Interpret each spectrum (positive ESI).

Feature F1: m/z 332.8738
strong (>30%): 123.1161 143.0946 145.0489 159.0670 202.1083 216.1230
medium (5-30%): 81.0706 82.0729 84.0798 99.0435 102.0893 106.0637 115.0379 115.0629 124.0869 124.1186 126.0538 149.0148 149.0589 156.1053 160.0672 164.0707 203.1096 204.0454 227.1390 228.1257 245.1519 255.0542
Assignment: Low-mass fragments fit 123.1161 C9H15+, 84.0798 C5H10N+, 81.0706 C6H9+. RT 3.5 min.

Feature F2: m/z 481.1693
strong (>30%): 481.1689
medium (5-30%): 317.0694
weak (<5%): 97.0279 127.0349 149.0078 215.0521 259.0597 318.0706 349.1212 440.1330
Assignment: Composition C21H30NaO11+; not identified further. This scan alone may not settle the call. RT 3.5 min.

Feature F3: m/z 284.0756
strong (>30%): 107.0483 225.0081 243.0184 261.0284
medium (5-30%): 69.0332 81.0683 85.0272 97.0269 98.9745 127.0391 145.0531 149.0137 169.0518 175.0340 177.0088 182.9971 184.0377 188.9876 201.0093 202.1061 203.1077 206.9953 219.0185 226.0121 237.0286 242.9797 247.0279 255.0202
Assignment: Reads as metal adduct ion. RT 3.6 min.

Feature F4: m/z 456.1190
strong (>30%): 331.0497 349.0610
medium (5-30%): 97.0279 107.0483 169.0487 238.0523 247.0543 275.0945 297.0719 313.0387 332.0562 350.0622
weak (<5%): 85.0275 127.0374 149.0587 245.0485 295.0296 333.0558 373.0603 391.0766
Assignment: No annotation. RT 3.6 min.

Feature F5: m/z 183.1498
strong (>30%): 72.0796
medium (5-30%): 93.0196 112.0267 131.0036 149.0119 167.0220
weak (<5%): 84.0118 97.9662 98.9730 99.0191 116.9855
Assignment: Tentative composition C10H19N2O+. RT 3.7 min.
Annotated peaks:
  72.0796: C4H10N+ (C6H9NO lost)

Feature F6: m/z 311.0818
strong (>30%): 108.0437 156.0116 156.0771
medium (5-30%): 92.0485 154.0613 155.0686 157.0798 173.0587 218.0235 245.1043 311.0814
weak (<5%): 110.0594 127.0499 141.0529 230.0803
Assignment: [M+H]+ of C12H14N4O4S, probably Sulfadimethoxine, COc1cc(NS(=O)(=O)c2ccc(N)cc2)nc(OC)n1. Class: Benzene and substituted derivatives. RT 3.9 min.
Possible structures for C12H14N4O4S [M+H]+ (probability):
  Sulfadimethoxine, COc1cc(NS(=O)(=O)c2ccc(N)cc2)nc(OC)n1 (0.79)
  sulphamoprine, COc1cc(OC)nc(NS(=O)(=O)c2ccc(N)cc2)n1 (0.09)
  Sulfadoxine, COc1ncnc(NS(=O)(=O)c2ccc(N)cc2)c1OC (0.05)
  something else (0.07)
Annotated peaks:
  311.0814: precursor
  245.1043: C12H13N4O2+ (H2O2S lost)
  218.0235: C6H8N3O4S+ (C6H7N lost)
  156.0771: C6H10N3O2+ (C6H5NO2S lost)
  156.0116: C6H6NO2S+ (C6H9N3O2 lost)
  154.0613: C6H8N3O2+ (C6H7NO2S lost)
  108.0437: C6H6NO+
  92.0485: C6H6N+

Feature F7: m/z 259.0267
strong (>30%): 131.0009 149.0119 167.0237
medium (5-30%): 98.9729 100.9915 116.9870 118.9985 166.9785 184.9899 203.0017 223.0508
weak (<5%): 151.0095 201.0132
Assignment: Reads as metal adduct ion. RT 3.9 min.

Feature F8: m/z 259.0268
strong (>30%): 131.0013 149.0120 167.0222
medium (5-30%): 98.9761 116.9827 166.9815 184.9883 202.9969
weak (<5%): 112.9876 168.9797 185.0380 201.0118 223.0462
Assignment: Reads as metal adduct ion. RT 4.5 min.

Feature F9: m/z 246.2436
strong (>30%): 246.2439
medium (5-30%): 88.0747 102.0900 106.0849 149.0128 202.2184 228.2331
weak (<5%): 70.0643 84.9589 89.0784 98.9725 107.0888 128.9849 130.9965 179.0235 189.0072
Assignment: Composition C14H32NO2+; not identified further. This scan alone may not settle the call. RT 4.5 min.
Possible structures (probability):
  Myristic acid, CCCCCCCCCCCCCC(=O)O as [M+NH4]+ (0.27)
  2-[decyl(2-hydroxyethyl)amino]ethanol, CCCCCCCCCCN(CCO)CCO as [M+H]+ (0.06)
  something else (0.67)
Annotated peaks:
  246.2439: precursor
  228.2331: C14H30NO+ (H2O lost)
  106.0849: C4H12NO2+ (C10H20 lost)
  102.0900: C5H12NO+ (C9H20O lost)
  88.0747: C4H10NO+ (C10H22O lost)
  70.0643: C4H8N+ (C10H24O2 lost)

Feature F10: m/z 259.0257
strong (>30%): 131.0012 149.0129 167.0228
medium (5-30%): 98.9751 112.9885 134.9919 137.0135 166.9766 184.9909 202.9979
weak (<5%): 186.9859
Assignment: Reads as metal adduct ion. RT 5.0 min.

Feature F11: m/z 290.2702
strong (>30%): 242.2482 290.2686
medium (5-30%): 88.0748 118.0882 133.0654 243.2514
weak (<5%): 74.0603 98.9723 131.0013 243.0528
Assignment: Tentative composition C16H36NO3+. This scan alone may not settle the call. RT 5.3 min.
Annotated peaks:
  290.2686: precursor
  242.2482: C15H32NO+ (CH4O2 lost)
  88.0748: C4H10NO+

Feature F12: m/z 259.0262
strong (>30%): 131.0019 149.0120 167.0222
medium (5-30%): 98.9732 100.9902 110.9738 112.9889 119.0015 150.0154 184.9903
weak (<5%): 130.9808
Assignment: Reads as metal adduct ion. RT 5.5 min.

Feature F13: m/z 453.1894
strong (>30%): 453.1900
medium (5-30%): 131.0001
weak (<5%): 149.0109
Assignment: Composition C24H30NaO7+; not identified further. This ion alone may not settle the call. RT 5.5 min.

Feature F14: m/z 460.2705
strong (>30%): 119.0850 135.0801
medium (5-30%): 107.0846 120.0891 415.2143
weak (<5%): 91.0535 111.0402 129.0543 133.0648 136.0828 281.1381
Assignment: Low-mass fragments fit 119.0850 C9H11+. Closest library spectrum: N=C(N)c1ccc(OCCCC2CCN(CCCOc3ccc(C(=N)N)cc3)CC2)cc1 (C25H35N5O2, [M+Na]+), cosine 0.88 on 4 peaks; too weak to name it. RT 5.8 min.

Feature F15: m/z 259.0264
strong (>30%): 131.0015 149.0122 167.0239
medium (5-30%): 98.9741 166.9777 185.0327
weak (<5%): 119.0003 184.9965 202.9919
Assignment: Reads as metal adduct ion. RT 6.1 min.

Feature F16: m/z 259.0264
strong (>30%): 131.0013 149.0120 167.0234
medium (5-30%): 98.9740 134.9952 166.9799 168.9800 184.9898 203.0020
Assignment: Reads as metal adduct ion. RT 6.6 min.

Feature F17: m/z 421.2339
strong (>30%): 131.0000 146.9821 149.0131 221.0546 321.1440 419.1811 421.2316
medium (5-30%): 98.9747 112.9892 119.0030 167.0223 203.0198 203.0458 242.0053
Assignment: [M+Na]+ of C18H39O7P, probably Tri(butoxyethyl)phosphate, CCCCOCCOP(=O)(OCCOCCCC)OCCOCCCC. RT 6.8 min.
Possible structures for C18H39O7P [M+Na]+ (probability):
  Tri(butoxyethyl)phosphate, CCCCOCCOP(=O)(OCCOCCCC)OCCOCCCC (0.90)
  something else (0.10)
Annotated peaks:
  421.2316: precursor
  321.1440: C12H27NaO6P+ (C6H12O lost)
  221.0546: C6H15NaO5P+
  146.9821: C2H5NaO4P+

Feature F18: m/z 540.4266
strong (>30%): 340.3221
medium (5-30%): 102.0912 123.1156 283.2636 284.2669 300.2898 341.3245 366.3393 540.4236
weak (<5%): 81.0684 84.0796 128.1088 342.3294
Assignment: C31H58NO6+; most likely C31H57NO6 as [M+H]+. No structure assigned. Class: Fatty Acyls. RT 7.4 min.
Possible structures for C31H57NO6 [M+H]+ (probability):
  CCCCCCCCCCCCCCCC(=O)OCCN1C(C)(C)CC(OC(=O)CCC(=O)O)CC1(C)C (in silico) (0.23)
  something else (0.77)
Annotated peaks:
  540.4236: precursor
  340.3221: C21H42NO2+
  300.2898: C18H38NO2+
  283.2636: C18H35O2+
  123.1156: C9H15+
  102.0912: C5H12NO+

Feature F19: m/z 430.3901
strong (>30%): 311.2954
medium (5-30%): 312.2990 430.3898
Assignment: [M]+ of C25H52NO4; a weak lead is bis(2-hydroxyethyl)-methyl-(2-octadecanoyloxyethyl)azanium, CCCCCCCCCCCCCCCCCC(=O)OCC[N+](C)(CCO)CCO or something close to it. RT 7.5 min.
Possible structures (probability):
  bis(2-hydroxyethyl)-methyl-(2-octadecanoyloxyethyl)azanium, CCCCCCCCCCCCCCCCCC(=O)OCC[N+](C)(CCO)CCO as [M]+ (0.62)
  2-(2-prop-2-enoxyethoxy)ethyl octadecanoate, C=CCOCCOCCOC(=O)CCCCCCCCCCCCCCCCC as [M+NH4]+ (0.04)
  2-[2-[2-(methylamino)ethoxy]ethoxy]ethyl octadecanoate, CCCCCCCCCCCCCCCCCC(=O)OCCOCCOCCNC as [M+H]+ (0.03)
  something else (0.31)
Annotated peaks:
  430.3898: precursor
  311.2954: C20H39O2+ (C5H13NO2 lost)

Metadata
Sample origin: Malus domestica
Acquired on: maXis
Preparation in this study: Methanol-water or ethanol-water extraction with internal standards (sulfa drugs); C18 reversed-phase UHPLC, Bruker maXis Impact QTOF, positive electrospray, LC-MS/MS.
Material: apple cider
Strain: Fuji
Accession: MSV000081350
